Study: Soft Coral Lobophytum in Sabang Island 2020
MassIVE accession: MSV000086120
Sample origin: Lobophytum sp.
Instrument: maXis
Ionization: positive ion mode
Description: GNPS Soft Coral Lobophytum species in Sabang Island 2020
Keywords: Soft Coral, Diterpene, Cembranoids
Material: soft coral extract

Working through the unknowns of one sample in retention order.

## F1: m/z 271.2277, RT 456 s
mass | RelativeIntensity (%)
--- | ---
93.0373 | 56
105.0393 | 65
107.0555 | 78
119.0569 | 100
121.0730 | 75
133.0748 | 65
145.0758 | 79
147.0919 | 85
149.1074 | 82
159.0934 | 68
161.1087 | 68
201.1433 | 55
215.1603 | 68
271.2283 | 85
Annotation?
No confident formula. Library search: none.

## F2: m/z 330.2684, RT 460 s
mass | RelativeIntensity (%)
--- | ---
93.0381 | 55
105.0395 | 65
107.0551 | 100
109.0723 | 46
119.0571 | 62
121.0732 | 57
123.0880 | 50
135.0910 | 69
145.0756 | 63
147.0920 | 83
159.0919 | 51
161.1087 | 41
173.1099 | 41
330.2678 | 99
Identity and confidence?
No confident formula. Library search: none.

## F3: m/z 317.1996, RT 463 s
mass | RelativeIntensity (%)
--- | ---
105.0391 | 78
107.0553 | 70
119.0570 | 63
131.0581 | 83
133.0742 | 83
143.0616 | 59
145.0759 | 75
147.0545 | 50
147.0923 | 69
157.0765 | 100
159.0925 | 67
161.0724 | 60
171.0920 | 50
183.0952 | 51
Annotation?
Fragments with one fitting formula: 171.0920 C11H11N2+, 157.0765 C10H9N2+, 145.0759 C9H9N2+. No confident formula. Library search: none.

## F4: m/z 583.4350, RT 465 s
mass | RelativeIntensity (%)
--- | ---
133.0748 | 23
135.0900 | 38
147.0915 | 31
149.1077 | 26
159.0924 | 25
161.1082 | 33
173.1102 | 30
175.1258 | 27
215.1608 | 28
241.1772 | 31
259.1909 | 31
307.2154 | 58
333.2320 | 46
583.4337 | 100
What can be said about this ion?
Fragments with one fitting formula: 149.1077 C9H13N2+, 147.0915 C9H11N2+. No confident formula. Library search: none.

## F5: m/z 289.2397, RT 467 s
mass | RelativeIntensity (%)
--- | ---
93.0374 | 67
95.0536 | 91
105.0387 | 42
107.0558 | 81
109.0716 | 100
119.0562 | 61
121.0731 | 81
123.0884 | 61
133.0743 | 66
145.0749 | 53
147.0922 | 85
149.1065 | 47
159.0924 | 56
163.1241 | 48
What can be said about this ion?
Fragments with one fitting formula: 147.0922 C9H11N2+. No confident formula. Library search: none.

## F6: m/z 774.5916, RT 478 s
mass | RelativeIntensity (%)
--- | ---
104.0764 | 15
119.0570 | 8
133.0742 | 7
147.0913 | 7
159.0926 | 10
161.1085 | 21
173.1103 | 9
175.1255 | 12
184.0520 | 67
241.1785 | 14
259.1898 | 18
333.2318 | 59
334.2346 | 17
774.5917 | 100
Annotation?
Fragments with one fitting formula: 147.0913 C9H11N2+. No confident formula. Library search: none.

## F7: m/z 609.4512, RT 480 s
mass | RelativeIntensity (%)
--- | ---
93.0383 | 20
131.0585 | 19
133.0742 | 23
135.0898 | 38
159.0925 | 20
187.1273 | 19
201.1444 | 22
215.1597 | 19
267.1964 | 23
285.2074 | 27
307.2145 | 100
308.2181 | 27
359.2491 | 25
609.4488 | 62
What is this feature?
No confident formula. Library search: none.

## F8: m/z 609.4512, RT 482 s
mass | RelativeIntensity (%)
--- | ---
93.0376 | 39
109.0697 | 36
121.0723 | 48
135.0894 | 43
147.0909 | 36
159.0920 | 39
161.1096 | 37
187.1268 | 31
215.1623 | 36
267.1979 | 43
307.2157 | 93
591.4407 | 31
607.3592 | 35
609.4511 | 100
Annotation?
Mass differences fit H2O to 591.4407. Fragments with one fitting formula: 159.0920 C10H11N2+. No confident formula. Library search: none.

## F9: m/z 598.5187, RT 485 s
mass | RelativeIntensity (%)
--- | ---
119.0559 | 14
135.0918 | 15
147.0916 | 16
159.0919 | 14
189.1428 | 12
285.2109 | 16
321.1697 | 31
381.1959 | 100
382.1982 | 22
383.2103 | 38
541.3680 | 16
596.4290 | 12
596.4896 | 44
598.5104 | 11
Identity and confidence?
Fragments with one fitting formula: 159.0919 C10H11N2+, 147.0916 C9H11N2+, 135.0918 C8H11N2+. No confident formula. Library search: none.

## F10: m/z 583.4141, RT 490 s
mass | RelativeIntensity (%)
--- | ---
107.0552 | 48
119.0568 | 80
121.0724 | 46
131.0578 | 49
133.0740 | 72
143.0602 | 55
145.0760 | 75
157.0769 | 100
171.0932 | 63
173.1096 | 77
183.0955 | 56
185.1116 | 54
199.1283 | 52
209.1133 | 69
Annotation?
Fragments with one fitting formula: 145.0760 C9H9N2+, 143.0602 C9H7N2+. No confident formula. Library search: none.

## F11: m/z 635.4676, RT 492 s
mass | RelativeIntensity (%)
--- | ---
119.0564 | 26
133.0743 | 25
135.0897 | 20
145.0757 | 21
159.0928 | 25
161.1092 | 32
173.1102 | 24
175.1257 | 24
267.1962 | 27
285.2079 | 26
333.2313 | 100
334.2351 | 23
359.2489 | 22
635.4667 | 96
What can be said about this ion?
Fragments with one fitting formula: 145.0757 C9H9N2+. No confident formula. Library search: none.

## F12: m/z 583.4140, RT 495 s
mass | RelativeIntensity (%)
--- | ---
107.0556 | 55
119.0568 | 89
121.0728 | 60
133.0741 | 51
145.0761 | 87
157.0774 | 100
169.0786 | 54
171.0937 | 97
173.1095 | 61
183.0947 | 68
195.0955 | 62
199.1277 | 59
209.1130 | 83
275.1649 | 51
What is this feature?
Fragments with one fitting formula: 145.0761 C9H9N2+. No confident formula. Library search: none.

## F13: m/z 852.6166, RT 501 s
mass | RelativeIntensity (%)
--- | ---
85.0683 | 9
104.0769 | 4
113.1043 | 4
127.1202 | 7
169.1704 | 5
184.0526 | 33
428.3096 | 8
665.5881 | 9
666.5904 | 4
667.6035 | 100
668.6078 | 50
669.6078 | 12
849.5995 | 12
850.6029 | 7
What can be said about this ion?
Fragment formulas: 667.6035 C45H79O3+, 665.5881 C45H77O3+. Best ion formula, uncertain: C48H87NO9P+. Confidence 0.52.

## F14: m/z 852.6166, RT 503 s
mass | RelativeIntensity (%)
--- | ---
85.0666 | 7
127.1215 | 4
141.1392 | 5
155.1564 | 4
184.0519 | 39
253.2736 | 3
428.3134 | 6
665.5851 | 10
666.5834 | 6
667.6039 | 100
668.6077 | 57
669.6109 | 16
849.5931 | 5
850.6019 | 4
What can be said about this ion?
Main product ions: 667.6039 C45H79O3+, 666.5834 C44H76NO3+, 428.3134 C20H47NO6P+. Best ion formula, uncertain: C48H87NO9P+. Confidence 0.52.

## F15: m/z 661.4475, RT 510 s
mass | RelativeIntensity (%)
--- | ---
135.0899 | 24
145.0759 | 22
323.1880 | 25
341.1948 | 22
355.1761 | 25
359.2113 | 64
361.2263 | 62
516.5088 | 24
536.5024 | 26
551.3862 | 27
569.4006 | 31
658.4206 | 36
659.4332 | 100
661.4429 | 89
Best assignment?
Fragments with one fitting formula: 145.0759 C9H9N2+. No confident formula. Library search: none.

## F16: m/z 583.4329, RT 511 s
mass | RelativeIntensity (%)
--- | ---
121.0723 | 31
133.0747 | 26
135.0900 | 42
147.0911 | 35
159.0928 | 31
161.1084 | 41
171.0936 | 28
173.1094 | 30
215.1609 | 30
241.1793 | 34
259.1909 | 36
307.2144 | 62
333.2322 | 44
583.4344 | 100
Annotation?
No confident formula. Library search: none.

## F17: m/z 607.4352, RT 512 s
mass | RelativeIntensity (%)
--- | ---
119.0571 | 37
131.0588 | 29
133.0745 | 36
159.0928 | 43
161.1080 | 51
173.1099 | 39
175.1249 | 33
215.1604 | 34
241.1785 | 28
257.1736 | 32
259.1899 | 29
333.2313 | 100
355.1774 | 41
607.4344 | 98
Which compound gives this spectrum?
No confident formula. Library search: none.

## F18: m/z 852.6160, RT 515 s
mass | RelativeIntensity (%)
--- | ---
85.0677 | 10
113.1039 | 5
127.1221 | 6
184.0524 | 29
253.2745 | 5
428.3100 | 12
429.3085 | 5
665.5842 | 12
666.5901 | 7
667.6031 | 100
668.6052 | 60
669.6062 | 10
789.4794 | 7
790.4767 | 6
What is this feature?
Fragments: 667.6031 C45H79O3+, 665.5842 C38H82O6P+. Best ion formula, uncertain: C48H87NO9P+. Confidence 0.52.

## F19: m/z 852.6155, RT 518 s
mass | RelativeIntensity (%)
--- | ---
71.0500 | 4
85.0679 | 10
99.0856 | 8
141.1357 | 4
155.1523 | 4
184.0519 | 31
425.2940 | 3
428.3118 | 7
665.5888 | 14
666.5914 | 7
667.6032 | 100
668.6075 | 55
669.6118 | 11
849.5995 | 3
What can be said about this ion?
Best ion formula, uncertain: C48H87NO9P+. Confidence 0.52.

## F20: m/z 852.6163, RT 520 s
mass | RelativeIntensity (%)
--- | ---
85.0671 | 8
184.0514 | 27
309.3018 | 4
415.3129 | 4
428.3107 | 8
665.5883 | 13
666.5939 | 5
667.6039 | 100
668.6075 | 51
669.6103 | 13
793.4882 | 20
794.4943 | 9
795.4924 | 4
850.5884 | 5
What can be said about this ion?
Assigned ions: 667.6039 C45H79O3+, 665.5883 C45H77O3+. Best ion formula, uncertain: C48H87NO9P+. Confidence 0.52.

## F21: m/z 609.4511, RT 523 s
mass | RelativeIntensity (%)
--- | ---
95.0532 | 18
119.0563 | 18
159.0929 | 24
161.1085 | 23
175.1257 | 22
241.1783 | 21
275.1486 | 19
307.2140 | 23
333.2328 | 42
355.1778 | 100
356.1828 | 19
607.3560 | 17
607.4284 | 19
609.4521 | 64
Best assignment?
No confident formula. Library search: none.

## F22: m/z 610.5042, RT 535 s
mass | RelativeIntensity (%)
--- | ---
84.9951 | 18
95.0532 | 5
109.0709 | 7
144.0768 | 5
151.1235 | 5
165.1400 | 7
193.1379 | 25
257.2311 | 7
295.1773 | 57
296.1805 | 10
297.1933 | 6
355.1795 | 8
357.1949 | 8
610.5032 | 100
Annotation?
Fragments with one fitting formula: 151.1235 C9H15N2+, 144.0768 C5H10N3O2+. No confident formula. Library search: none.

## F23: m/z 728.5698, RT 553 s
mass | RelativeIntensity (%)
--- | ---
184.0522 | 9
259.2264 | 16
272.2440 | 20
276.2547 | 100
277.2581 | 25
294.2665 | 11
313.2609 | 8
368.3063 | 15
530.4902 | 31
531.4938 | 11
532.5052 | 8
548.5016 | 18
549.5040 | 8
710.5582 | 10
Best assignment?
Best ion formula, uncertain: C41H78NO9+. This scan alone may not settle the call.

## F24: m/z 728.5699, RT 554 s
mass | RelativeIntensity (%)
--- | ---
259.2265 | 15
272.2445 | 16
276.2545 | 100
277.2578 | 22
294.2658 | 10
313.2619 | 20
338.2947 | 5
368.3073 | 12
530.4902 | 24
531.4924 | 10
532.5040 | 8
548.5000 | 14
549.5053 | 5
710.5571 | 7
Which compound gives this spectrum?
Best ion formula, uncertain: C41H78NO9+. This scan alone may not settle the call.

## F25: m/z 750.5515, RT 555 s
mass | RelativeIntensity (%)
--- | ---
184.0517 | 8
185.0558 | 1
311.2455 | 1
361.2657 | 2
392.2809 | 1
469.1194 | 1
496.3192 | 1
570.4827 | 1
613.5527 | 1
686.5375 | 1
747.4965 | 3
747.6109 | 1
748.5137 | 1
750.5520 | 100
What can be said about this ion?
Likely the lipid HexCer 35:2;O3 (C41H77NO9, [M+Na]+). Another ion of the same compound would help confirm this. Confidence 0.73.

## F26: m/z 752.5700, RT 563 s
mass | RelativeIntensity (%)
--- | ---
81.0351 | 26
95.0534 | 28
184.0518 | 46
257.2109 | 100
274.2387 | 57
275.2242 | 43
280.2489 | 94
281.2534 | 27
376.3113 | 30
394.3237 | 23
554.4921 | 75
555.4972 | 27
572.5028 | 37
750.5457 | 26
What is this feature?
No confident formula. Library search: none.

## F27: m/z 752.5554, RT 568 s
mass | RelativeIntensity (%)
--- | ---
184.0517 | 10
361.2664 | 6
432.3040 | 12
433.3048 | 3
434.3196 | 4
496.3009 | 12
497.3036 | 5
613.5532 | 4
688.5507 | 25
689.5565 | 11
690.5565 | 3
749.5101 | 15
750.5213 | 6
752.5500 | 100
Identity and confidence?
No confident formula. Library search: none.

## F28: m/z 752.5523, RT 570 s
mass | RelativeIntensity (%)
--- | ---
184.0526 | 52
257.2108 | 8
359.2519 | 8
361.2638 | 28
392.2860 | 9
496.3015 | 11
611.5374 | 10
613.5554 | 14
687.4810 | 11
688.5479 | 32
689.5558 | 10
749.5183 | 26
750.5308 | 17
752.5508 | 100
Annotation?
No confident formula. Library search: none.

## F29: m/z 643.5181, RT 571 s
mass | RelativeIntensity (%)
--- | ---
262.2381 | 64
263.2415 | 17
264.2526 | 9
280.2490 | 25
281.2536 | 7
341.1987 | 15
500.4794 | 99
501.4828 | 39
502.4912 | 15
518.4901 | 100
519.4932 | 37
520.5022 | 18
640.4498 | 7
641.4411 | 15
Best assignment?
Best ion formula, uncertain: C36H72N2O5P+. Another ion of the same compound would help confirm this.
